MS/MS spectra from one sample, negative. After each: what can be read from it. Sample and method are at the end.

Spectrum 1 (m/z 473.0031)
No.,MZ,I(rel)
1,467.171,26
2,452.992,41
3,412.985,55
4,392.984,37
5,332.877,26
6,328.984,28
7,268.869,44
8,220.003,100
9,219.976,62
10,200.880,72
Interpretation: Reads as inorganic or metal-containing ion. Estimated probability 0.65. The spectrum may be mixed. RT = 439 s CE 40.

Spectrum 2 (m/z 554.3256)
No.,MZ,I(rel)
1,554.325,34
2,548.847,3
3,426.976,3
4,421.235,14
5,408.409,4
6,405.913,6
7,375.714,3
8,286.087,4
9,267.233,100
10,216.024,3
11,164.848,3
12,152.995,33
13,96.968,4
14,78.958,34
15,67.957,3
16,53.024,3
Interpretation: Ranked ion formulas (unconfirmed): C29H49NO7P-, score 0.71. The first would be C29H50NO7P as [M-H]-. Under C29H49NO7P-: assigned ions: 267.233 C17H31O2-, 152.995 C3H6O5P-, 96.968 H2O4P-, 78.958 O3P-. The spectrum may be mixed. RT = 441 s CE 40.

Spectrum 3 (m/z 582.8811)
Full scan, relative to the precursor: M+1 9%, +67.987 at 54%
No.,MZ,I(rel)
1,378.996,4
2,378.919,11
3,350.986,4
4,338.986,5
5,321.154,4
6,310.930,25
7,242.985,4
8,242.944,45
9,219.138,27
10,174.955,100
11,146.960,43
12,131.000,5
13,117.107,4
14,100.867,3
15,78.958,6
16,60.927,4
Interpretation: Reads as inorganic or metal-containing ion. Estimated probability 0.80. RT = 441 s CE 40.

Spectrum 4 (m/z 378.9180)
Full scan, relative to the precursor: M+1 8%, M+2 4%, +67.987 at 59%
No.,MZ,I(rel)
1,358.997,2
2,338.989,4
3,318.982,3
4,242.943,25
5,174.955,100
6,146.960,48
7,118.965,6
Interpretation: Reads as inorganic or metal-containing ion. Estimated probability 0.80. RT = 441 s CE 40.

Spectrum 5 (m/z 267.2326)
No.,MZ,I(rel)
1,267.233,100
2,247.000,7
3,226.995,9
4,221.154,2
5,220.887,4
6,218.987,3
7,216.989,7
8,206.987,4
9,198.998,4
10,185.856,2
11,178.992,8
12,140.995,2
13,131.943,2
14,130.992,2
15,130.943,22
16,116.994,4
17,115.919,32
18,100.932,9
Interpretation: The ion is C17H31O2-. Possibly formed in the source. The spectrum may be mixed. RT = 440 s CE 40.

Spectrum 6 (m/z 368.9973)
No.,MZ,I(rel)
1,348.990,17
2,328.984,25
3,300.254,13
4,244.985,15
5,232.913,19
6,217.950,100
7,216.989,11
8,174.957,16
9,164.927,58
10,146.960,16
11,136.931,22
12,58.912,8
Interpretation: Reads as inorganic or metal-containing ion. Estimated probability 0.65. The spectrum may be mixed. RT = 441 s CE 40.

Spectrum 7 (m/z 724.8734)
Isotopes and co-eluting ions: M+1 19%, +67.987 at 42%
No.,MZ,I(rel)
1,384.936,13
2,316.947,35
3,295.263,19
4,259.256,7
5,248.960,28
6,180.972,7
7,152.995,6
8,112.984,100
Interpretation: Reads as salt cluster ion (C11H7O18F6Na8-). Estimated probability 0.54. RT = 441 s CE 40.

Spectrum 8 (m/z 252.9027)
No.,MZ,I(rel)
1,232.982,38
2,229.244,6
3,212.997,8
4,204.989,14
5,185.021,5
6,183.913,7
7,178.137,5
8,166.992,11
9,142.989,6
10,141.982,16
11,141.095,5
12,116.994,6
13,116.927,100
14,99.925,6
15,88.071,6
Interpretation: Reads as inorganic or metal-containing ion. Estimated probability 0.80. The spectrum may be mixed. RT = 442 s CE 40.

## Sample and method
Source: Edwardsiella tarda
Mass spectrometer: Agilent 6470A
Treatment: control (no arginine)
Medium: M9 minimal medium
Time: 5 h
Material: Bacterial cells
Strain: ATCC 15947
Run details: sample source: Wild-type
Dataset: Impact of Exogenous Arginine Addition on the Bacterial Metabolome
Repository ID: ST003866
